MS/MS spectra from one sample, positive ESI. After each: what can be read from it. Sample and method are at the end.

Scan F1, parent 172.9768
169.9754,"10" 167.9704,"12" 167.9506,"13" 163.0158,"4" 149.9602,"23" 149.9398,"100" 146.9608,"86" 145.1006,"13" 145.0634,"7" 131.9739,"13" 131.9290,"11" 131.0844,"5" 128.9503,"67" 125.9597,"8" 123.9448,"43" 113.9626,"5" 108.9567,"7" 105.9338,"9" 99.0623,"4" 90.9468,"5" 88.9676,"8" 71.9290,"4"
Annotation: Likely inorganic or metal-containing ion. Retention time: 0.8 min.

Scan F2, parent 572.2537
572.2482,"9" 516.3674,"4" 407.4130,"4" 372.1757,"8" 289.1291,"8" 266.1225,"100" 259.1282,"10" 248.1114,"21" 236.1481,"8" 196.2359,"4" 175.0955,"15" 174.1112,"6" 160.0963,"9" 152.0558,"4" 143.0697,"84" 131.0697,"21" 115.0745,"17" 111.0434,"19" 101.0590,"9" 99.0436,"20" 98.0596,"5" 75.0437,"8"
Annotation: Best ion formula, uncertain: C23H42NO15+. Retention time: 1.0 min.
Peak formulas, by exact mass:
572.2482 precursor
266.1225 C10H20NO7+
248.1114 C10H18NO6+
236.1481 C10H22NO5+
175.0955 C8H15O4+
174.1112 C8H16NO3+
160.0963 C7H14NO3+
143.0697 C7H11O3+
131.0697 C6H11O3+
115.0745 C6H11O2+
111.0434 C6H7O2+
101.0590 C5H9O2+
99.0436 C5H7O2+
98.0596 C5H8NO+
75.0437 C3H7O2+

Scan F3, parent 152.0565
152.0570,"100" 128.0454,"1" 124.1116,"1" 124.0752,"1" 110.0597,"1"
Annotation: Best ion formula, uncertain: C5H6N5O+. This spectrum alone may not be enough to confirm it. Retention time: 0.7 min.

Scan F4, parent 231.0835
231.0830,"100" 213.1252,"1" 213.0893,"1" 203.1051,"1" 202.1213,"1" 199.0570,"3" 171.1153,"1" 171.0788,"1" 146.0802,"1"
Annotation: Best ion formula, uncertain: C8H16NaO6+. This spectrum alone may not be enough to confirm it. Retention time: 0.9 min.

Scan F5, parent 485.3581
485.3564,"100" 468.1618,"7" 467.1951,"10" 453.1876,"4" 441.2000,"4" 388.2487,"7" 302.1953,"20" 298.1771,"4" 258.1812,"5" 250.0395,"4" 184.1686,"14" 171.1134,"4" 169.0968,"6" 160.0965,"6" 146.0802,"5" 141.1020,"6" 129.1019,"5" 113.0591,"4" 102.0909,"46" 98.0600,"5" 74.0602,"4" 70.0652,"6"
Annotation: Best ion formula, uncertain: C26H49N2O6+. Retention time: 0.7 min.
Structure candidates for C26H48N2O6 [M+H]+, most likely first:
0.18 CC1(C)CC(OC(=O)CCC(=O)OC2CC(C)(C)N(CCO)C(C)(C)C2)CC(C)(C)N1CCO
0.07 CCON1C(C)(C)CC(OC(=O)CCC(=O)OC2CC(C)(C)N(OCC)C(C)(C)C2)CC1(C)C
0.05 CC(O)N1C(C)(C)CC(OC(=O)CCC(=O)OC2CC(C)(C)N(C(C)O)C(C)(C)C2)CC1(C)C
0.70 none of these
Peak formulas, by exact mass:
485.3564 precursor
302.1953 C15H28NO5+
184.1686 C11H22NO+
169.0968 C8H13N2O2+
160.0965 C7H14NO3+
146.0802 C6H12NO3+
141.1020 C7H13N2O+
129.1019 C6H13N2O+
113.0591 C6H9O2+
102.0909 C5H12NO+
98.0600 C5H8NO+
74.0602 C3H8NO+
70.0652 C4H8N+

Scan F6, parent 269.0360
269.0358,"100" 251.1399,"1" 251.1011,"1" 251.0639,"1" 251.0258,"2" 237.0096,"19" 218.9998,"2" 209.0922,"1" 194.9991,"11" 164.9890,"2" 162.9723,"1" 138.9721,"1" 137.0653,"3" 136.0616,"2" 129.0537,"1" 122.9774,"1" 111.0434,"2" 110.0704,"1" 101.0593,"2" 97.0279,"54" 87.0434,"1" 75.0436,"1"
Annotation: Neutral losses: CH4O to 237.0096. Retention time: 0.8 min.

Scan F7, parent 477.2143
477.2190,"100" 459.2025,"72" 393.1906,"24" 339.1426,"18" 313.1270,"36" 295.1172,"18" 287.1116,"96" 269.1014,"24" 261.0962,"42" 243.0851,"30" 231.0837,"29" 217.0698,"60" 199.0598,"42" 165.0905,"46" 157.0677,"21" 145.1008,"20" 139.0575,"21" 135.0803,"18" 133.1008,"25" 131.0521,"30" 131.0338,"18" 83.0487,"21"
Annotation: Neutral losses: H2O to 459.2025. By mass alone: 165.0905 C10H13O2+, 145.1008 C11H13+, 135.0803 C9H11O+, 133.1008 C10H13+, 83.0487 C5H7O+. Candidate ion formulas, none certain: C22H37O9S+ 0.12. Retention time: 1.0 min.

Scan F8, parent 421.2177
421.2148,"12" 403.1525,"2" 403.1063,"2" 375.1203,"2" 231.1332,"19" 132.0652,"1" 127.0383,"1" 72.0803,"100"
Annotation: By mass alone: 72.0803 C4H10N+. Candidate ion formulas, none certain: C18H33N2O9+ 0.31; C19H37N2O4S2+ 0.10. Retention time: 1.1 min.

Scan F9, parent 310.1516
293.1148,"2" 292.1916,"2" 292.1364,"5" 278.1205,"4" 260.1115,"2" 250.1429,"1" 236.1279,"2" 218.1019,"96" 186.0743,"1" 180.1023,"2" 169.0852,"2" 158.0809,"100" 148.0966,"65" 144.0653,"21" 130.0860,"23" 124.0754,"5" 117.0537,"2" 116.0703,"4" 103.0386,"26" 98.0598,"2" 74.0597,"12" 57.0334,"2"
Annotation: By mass alone: 158.0809 C7H12NO3+, 148.0966 C6H14NO3+, 144.0653 C6H10NO3+, 130.0860 C6H12NO2+, 103.0386 C4H7O3+, 74.0597 C3H8NO+. Retention time: 0.7 min.

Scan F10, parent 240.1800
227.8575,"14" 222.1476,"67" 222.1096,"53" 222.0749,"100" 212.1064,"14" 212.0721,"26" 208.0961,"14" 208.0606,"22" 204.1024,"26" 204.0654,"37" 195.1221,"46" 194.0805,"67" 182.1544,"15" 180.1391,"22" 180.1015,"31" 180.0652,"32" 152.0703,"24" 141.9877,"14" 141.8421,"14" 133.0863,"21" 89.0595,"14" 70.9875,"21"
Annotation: Ion formula C10H26NO5+; adduct and structure open. This scan alone may not settle the call. Retention time: 1.0 min.

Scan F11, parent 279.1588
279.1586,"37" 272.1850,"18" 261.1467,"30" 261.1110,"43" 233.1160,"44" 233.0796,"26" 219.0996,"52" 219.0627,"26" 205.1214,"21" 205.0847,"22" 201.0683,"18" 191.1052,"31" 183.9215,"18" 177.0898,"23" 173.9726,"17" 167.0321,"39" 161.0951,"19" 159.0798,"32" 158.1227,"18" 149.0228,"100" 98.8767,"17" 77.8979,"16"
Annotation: Ion formula C16H23O4+; adduct and structure open. Retention time: 0.0 min.

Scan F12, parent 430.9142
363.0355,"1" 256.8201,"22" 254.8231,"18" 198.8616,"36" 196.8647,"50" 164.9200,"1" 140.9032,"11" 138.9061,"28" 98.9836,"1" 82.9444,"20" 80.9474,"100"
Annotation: Likely inorganic or metal-containing ion. Retention time: 0.6 min.

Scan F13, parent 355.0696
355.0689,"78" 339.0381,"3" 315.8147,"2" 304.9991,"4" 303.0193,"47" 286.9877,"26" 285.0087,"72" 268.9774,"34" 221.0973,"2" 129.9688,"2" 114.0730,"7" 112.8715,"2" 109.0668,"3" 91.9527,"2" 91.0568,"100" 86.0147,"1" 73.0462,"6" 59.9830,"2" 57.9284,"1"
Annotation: Likely siloxane background ion. This scan alone may not settle the call. Retention time: 0.1 min.

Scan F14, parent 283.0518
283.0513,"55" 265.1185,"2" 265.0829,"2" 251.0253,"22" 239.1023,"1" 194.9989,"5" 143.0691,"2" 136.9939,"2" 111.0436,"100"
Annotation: Neutral losses: CH4O to 251.0253. Candidate ion formulas, none certain: C7H15N4O4S2+ 0.36. Retention time: 1.1 min.

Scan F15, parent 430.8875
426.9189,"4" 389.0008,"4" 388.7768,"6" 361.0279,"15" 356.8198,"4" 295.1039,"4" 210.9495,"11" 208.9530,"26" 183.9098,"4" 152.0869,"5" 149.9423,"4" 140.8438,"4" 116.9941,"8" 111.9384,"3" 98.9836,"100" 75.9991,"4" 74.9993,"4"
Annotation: Likely inorganic or metal-containing ion. Retention time: 0.4 min.

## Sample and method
Instrument: Q Exactive
Run type: standard
Study: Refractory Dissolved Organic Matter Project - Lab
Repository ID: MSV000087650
